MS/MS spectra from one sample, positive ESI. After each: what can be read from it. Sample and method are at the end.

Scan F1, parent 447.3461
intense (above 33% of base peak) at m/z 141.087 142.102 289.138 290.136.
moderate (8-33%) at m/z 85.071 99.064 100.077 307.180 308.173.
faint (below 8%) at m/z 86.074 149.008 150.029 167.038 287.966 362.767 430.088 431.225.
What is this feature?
Ion formula probably C28H47O4+. This scan alone may not settle the call. Some main peaks are unassigned, so the spectrum may be mixed. Retention 33.7 min.

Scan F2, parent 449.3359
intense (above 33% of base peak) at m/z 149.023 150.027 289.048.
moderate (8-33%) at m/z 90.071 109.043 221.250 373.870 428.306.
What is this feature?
Ion formula probably C26H45N2O4+. Retention 33.4 min.

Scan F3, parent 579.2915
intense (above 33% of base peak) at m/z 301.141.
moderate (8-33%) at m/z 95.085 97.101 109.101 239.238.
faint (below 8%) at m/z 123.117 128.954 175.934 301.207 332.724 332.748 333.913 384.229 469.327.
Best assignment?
Ion formula probably C32H44NaO8+. Retention 33.3 min.
Fragment ions: 95.085 C7H11+; 97.101 C7H13+; 109.101 C8H13+; 123.117 C9H15+; 301.141 C16H22NaO4+

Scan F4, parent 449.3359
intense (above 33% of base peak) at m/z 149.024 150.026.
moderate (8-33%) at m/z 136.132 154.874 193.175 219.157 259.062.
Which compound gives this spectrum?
Ion formula probably C26H45N2O4+. This scan alone may not settle the call. Retention 33.7 min.

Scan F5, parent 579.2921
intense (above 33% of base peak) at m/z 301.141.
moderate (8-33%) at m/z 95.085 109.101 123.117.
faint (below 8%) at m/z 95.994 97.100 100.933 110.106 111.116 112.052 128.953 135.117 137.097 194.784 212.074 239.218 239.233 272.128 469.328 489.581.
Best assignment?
Ion formula probably C32H44NaO8+. Retention 33.7 min.
Fragment ions: 95.085 C7H11+; 97.100 C7H13+; 109.101 C8H13+; 123.117 C9H15+; 301.141 C16H22NaO4+

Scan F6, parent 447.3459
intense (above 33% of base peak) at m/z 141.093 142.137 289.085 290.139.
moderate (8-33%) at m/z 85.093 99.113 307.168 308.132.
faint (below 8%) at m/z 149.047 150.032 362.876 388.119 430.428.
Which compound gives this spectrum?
Ion formula probably C28H47O4+. This scan alone may not settle the call. Some main peaks are unassigned, so the spectrum may be mixed. Retention 33.3 min.

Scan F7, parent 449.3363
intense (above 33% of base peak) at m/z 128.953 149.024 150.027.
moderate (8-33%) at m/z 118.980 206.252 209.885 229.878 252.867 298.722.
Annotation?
Ion formula probably C26H45N2O4+. This scan alone may not settle the call. Retention 33.9 min.

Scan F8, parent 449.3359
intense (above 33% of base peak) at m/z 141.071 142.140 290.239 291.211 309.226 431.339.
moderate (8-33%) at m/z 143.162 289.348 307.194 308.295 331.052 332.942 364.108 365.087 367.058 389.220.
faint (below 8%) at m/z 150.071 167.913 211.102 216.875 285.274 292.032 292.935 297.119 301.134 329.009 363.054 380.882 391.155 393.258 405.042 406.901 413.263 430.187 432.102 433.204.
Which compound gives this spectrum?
Ion formula probably C26H45N2O4+. This scan alone may not settle the call. Some main peaks are unassigned, so the spectrum may be mixed. Retention 33.5 min.

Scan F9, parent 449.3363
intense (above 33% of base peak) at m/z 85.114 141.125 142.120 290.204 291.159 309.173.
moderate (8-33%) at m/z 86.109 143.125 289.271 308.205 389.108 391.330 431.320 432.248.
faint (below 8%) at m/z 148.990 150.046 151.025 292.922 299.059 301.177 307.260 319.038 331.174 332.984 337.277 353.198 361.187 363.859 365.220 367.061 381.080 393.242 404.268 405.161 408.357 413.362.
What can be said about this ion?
Ion formula probably C26H45N2O4+. This scan alone may not settle the call. Some main peaks are unassigned, so the spectrum may be mixed. Retention 33.9 min.

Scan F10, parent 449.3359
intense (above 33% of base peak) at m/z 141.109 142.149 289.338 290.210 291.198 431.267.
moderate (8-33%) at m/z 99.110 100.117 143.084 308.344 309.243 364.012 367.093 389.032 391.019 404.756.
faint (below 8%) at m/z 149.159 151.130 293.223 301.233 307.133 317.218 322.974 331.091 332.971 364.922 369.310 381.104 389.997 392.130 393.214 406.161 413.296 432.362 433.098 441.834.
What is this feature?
Ion formula probably C26H45N2O4+. This scan alone may not settle the call. Retention 33.7 min.

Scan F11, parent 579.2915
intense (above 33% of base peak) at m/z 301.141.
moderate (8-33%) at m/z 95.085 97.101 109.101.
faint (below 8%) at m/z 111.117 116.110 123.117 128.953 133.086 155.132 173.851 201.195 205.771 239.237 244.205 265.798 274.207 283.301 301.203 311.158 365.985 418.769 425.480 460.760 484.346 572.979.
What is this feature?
Ion formula probably C32H44NaO8+. Retention 33.5 min.
Fragment ions: 95.085 C7H11+; 97.101 C7H13+; 109.101 C8H13+; 123.117 C9H15+; 239.237 C16H31O+; 301.141 C16H22NaO4+

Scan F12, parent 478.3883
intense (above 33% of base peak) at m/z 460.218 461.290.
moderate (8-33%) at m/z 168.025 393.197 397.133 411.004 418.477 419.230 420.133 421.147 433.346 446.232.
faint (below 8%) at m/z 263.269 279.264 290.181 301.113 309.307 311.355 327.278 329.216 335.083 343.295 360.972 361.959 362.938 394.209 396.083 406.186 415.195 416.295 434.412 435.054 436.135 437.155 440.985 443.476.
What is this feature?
Ion formula probably C29H52NO4+. Some main peaks are unassigned, so the spectrum may be mixed. Retention 33.6 min.

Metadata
Sample origin: Homo sapiens
This injection: method: LC-MS positive mode, Orbitrap Velos, CSH column; extract: modified Folch chloroform/methanol; material: plasma
Title: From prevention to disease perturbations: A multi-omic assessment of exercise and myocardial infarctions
